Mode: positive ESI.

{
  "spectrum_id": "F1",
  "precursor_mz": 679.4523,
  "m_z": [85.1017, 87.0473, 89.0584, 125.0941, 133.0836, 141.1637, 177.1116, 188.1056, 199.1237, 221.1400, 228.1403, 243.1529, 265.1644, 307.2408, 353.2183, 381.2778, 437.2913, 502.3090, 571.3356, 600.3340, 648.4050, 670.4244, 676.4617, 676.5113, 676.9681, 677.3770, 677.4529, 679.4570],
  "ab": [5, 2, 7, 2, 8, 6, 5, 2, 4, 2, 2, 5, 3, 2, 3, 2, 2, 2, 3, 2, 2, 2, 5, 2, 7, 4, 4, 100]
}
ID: Low-mass fragments fit 141.1637 C10H21+, 85.1017 C6H13+. It comes off at 5.9 min.

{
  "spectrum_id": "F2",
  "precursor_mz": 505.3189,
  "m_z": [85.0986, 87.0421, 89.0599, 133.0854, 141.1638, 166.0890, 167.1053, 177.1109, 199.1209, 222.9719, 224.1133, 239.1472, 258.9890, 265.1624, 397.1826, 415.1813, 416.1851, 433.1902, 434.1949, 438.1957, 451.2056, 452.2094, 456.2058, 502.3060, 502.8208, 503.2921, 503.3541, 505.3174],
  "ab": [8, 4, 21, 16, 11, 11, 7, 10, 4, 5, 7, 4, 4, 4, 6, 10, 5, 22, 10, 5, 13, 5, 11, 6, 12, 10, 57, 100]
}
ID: Low-mass fragments fit 141.1638 C10H21+, 133.0854 C6H13O3+, 89.0599 C4H9O2+. Commonly read as 133.0854 (polyethylene glycol unit), 89.0599 (polyethylene glycol unit), though other structures fit. It comes off at 5.9 min.

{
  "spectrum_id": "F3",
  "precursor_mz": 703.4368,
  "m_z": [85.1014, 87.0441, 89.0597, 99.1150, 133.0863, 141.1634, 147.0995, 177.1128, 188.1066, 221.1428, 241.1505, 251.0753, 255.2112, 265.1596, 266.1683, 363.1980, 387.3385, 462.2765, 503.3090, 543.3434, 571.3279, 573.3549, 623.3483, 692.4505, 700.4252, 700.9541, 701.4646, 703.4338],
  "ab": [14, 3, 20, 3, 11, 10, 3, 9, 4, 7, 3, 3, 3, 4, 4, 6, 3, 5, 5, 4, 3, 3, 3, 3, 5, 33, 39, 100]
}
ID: Low-mass fragments fit 141.1634 C10H21+, 133.0863 C6H13O3+, 89.0597 C4H9O2+, 87.0441 C4H7O2+, 85.1014 C6H13+. Commonly read as 133.0863 (polyethylene glycol unit), 89.0597 (polyethylene glycol unit), though other structures fit. It comes off at 5.9 min.
